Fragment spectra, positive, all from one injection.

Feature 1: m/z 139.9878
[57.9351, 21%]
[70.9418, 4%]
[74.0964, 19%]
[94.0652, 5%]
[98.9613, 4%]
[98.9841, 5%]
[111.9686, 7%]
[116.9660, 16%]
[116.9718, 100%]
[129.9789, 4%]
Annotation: Reads as inorganic or metal-containing ion. Retention time: 526 s.

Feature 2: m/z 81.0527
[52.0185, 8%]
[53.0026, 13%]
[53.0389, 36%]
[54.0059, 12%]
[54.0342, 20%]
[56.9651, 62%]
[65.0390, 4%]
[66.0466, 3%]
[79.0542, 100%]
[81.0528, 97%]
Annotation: No annotation. Retention time: 522 s.

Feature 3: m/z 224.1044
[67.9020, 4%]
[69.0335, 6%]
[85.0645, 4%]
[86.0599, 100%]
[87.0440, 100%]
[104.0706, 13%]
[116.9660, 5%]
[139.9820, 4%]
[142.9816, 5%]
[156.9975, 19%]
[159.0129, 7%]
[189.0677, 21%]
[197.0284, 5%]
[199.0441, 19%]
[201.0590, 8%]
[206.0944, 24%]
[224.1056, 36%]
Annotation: Tentative formulas, best first: C8H19NO4P+ 0.88. If right, neutral C8H18NO4P, [M+H]+. Under C8H19NO4P+: main product ions: 206.0944 C8H17NO3P+, 189.0677 C8H14O3P+, 86.0599 C4H8NO+, 69.0335 C4H5O+. Mass differences fit H2O to 206.0944, H2O + NH3 to 189.0677. Retention time: 526 s.

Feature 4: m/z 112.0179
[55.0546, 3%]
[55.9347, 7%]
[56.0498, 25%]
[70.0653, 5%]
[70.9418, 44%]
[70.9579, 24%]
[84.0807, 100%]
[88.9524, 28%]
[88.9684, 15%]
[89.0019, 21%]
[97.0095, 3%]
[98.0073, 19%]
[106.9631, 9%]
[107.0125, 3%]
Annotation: Reads as inorganic or metal-containing ion. Retention time: 523 s.

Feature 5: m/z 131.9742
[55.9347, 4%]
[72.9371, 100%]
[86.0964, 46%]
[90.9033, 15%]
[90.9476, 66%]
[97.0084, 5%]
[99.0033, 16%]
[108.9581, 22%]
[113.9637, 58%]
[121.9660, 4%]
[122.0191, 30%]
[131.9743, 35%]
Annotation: Reads as inorganic or metal-containing ion. Retention time: 521 s.

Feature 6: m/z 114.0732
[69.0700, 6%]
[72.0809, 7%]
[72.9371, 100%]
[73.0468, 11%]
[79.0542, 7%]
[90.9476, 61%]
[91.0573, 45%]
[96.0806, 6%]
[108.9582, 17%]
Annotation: Not annotated. Retention time: 523 s.

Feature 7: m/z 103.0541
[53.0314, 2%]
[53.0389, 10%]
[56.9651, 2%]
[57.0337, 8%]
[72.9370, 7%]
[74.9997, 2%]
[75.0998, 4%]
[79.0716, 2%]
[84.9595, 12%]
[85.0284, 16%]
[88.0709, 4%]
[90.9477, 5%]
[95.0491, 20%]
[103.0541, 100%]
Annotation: Ion formula C8H7+; adduct and structure open. A better scan would help confirm this. Retention time: 525 s.

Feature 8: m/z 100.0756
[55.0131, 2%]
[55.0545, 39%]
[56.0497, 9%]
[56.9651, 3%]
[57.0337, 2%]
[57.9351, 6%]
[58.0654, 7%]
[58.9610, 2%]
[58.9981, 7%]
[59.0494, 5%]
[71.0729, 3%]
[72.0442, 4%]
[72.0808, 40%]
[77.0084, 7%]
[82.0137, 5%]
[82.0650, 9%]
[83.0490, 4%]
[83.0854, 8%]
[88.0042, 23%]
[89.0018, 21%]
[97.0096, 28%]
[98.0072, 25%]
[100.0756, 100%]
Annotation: Ion formula C5H10NO+; adduct and structure open. Retention time: 527 s.

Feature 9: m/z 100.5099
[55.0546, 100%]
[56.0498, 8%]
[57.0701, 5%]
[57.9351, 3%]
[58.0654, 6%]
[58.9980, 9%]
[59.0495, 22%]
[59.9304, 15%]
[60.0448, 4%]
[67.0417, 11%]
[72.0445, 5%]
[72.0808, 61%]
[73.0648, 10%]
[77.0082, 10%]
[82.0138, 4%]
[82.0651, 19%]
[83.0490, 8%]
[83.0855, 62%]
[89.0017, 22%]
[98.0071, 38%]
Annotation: No confident match or formula. Retention time: 525 s.

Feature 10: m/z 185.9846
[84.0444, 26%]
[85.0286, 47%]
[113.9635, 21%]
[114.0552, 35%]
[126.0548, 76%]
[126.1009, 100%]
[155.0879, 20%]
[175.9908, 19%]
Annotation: Unknown. Retention time: 524 s.

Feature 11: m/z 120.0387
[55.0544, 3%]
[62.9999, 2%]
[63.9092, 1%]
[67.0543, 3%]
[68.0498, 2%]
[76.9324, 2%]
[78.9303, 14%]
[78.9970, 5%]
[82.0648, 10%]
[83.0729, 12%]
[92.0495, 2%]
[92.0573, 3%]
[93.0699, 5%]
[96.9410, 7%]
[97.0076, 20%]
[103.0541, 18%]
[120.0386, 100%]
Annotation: No annotation. Retention time: 522 s.

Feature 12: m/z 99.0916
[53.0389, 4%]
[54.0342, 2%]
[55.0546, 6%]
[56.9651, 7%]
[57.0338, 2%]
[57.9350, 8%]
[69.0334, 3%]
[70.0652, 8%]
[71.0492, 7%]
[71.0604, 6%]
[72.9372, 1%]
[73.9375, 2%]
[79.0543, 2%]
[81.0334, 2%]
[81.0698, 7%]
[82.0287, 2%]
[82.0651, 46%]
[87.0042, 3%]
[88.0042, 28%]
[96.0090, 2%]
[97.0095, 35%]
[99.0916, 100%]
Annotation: Ion C5H11N2+, likely [M+H]+ of C5H10N2; structure open. Retention time: 522 s.

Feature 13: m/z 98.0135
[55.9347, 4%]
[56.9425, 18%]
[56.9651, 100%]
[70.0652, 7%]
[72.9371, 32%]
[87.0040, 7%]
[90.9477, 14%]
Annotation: Reads as inorganic or metal-containing ion. Retention time: 523 s.

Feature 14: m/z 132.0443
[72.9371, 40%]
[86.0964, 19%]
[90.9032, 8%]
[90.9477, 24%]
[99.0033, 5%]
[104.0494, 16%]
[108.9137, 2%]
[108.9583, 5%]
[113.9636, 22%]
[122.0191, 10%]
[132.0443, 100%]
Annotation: Tentative composition C8H6NO+. This spectrum alone may not be enough to confirm it. Retention time: 526 s.

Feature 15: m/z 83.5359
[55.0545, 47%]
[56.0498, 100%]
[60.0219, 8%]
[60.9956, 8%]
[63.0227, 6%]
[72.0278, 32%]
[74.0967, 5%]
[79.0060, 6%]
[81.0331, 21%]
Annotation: No confident match or formula. Retention time: 527 s.

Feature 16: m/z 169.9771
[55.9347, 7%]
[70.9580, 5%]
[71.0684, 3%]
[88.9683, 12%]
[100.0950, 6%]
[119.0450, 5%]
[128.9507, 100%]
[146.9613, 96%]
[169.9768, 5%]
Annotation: Reads as inorganic or metal-containing ion. Retention time: 523 s.

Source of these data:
Organism or sample type: Homo sapiens
Sample metadata: method: LC-MS/MS positive, data-dependent MS2 setting IE1; material: serum
Title: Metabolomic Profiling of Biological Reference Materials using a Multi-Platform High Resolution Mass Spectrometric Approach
